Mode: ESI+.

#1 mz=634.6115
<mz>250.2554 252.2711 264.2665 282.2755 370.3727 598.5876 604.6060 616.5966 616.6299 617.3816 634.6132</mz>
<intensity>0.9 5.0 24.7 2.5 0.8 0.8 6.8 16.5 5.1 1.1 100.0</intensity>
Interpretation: Composition C41H80NO3+; not identified further. A better scan would help confirm this. Retention 483 s.

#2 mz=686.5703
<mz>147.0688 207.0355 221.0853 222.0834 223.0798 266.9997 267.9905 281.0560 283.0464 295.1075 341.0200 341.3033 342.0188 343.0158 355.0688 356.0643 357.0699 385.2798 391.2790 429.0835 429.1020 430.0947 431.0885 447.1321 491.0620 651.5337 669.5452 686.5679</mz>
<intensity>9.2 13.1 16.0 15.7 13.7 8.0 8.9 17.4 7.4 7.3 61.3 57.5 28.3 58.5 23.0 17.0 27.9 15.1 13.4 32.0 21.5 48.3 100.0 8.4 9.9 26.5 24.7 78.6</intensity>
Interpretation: Composition C43H76NO5+; not identified further. A better scan would help confirm this. Retention 483 s.

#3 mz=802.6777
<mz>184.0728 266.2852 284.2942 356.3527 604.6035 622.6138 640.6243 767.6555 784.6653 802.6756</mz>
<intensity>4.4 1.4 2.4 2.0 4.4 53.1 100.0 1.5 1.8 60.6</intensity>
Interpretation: Probably HexCer 40:0;O3, C46H91NO9, as [M+H]+. Retention 475 s.
Assigned peaks: 604.6035 = C40H78NO2+ (C6H14O7 lost); 622.6138 = C40H80NO3+ (C6H12O6 lost); 640.6243 = C40H82NO4+ (C6H10O5 lost); 802.6756 = C46H92NO9+ precursor

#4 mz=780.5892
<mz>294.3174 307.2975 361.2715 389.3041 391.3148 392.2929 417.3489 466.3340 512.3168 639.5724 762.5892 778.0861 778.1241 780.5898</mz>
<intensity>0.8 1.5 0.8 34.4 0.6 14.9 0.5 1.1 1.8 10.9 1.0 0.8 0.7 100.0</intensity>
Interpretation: A weak lead: PE O-40:5, C45H82NO7P, [M+H]+. Retention 468 s.
Assigned peaks: 307.2975 = C21H39O+; 389.3041 = C25H41O3+; 639.5724 = C43H75O3+ (C2H8NO4P lost); 780.5898 = C45H83NO7P+ precursor

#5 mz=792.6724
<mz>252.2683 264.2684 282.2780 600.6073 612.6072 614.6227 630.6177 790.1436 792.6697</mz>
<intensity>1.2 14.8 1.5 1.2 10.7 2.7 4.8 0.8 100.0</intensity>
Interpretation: A weak lead: HexCer 42:2;O2, C48H91NO8, [M+H-H2O]+. Retention 473 s.
Assigned peaks: 252.2683 = C17H34N+; 264.2684 = C18H34N+; 282.2780 = C18H36NO+; 600.6073 = C41H78NO+ (C7H12O6 lost); 612.6072 = C42H78NO+ (C6H12O6 lost); 614.6227 = C42H80NO+ (C6H10O6 lost); 630.6177 = C42H80NO2+ (C6H10O5 lost); 792.6697 = C48H90NO7+ precursor

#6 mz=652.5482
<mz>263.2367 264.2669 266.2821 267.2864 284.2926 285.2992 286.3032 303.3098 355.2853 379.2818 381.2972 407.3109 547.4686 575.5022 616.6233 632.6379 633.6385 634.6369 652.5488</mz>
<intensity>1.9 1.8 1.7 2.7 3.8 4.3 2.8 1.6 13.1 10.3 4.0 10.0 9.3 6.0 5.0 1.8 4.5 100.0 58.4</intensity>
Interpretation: Tentative composition C39H74NO6+. Retention 485 s.

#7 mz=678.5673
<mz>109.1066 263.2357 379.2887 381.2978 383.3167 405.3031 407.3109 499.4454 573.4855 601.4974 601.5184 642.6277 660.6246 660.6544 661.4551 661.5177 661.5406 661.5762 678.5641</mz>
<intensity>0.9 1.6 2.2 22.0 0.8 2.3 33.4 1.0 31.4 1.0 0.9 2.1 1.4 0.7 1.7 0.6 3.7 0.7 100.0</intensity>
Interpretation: Tentative composition C41H76NO6+. A better scan would help confirm this. Retention 490 s.
Assigned peaks: 263.2357 = C18H31O+; 381.2978 = C23H41O4+; 573.4855 = C37H65O4+ (C4H11NO2 lost); 661.5406 = C41H73O6+ (NH3 lost); 678.5641 = C41H76NO6+ precursor

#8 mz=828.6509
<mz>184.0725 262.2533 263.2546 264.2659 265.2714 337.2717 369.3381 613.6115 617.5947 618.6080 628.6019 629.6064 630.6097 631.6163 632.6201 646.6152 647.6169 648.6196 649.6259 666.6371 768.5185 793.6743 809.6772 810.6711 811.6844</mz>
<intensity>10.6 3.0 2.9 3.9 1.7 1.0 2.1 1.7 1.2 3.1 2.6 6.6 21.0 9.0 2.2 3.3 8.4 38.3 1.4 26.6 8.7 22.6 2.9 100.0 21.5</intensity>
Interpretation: Tentative composition C47H91NO8P+. A better scan would help confirm this. Retention 472 s.

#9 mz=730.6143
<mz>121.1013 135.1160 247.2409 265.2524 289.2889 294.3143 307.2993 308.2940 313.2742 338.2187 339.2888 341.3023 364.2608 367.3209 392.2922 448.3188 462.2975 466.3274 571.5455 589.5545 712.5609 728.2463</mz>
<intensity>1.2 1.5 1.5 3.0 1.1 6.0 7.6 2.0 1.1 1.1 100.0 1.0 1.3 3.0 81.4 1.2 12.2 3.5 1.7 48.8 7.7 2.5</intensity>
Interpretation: Formula candidates: C49H80NO3+, score 0.51; C42H85NO6P+, score 0.32. The first would be C49H76O3 as [M+NH4]+. Assuming C49H80NO3+: fragments: 589.5545 C39H73O3+, 462.2975 C30H40NO3+, 392.2922 C27H38NO+, 339.2888 C21H39O3+, 307.2993 C21H39O+, 294.3143 C20H40N+. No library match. Retention 462 s.

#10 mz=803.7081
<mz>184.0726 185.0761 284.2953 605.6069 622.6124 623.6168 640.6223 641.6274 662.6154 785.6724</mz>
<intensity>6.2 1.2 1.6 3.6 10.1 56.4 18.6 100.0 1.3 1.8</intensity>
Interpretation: Probably HexCer 40:0;O2, C46H91NO8, as [M+NH4]+. Retention 478 s.
Assigned peaks: 622.6124 = C40H80NO3+ (C6H15NO5 lost); 640.6223 = C40H82NO4+ (C6H13NO4 lost)

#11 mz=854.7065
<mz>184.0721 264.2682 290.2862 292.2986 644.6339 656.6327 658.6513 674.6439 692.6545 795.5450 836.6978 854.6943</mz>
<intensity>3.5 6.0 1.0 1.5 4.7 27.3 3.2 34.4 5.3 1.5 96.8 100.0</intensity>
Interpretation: A weak lead: HexCer 44:2;O3, C50H95NO9, [M+H]+. Retention 496 s.
Assigned peaks: 264.2682 = C18H34N+; 644.6339 = C43H82NO2+; 656.6327 = C44H82NO2+ (C6H14O7 lost); 674.6439 = C44H84NO3+ (C6H12O6 lost); 692.6545 = C44H86NO4+ (C6H10O5 lost); 836.6978 = C50H94NO8+ (H2O lost)

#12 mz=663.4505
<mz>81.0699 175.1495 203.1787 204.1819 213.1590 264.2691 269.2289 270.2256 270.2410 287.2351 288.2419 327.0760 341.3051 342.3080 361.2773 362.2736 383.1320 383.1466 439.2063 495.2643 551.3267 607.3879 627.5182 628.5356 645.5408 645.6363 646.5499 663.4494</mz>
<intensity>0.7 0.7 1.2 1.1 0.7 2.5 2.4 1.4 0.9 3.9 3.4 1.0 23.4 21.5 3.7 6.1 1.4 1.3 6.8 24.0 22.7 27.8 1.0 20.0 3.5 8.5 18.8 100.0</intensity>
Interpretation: Likely Tris(2,4-di-tert-butylphenyl)phosphate, CC(C)(C)c1ccc(OP(=O)(Oc2ccc(C(C)(C)C)cc2C(C)(C)C)Oc2ccc(C(C)(C)C)cc2C(C)(C)C)c(C(C)(C)C)c1 or a close isomer (C42H63O4P, [M+H]+). Retention 490 s.

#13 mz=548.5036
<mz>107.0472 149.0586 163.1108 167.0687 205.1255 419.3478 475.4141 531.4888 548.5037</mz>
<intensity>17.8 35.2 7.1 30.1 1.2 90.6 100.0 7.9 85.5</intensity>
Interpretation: Composition C35H66NO3+; not identified further. A better scan would help confirm this. Retention 495 s.

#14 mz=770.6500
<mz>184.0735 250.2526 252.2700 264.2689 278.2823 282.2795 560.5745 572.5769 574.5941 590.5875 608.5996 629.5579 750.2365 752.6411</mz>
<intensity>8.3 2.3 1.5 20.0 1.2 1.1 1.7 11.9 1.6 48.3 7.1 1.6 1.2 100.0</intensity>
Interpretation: Probably HexCer 39:1;O2, C45H87NO8, as [M+H]+. Retention 461 s.
Assigned peaks: 264.2689 = C18H34N+; 572.5769 = C39H74NO+ (C6H14O7 lost); 590.5875 = C39H76NO2+ (C6H12O6 lost); 608.5996 = C39H78NO3+ (C6H10O5 lost); 752.6411 = C45H86NO7+ (H2O lost)

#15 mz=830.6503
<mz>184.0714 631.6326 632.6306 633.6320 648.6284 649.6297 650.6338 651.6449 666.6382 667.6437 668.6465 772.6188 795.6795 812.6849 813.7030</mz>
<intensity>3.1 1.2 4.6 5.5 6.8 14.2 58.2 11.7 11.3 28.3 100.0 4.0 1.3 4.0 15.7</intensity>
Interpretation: Tentative composition C48H89NNaO8+. This ion alone may not settle the call. Retention 481 s.
Assigned peaks: 649.6297 = C46H81O+ (C2H8NNaO7 lost); 651.6449 = C46H83O+ (C2H6NNaO7 lost); 666.6382 = C42H84NO4+ (C6H5NaO4 lost)

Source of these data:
Species: Mus musculus
Material: sciatic nerve
Treatment: control diet
Strain: C57BL/6
Time: 16 weeks of age
Dataset: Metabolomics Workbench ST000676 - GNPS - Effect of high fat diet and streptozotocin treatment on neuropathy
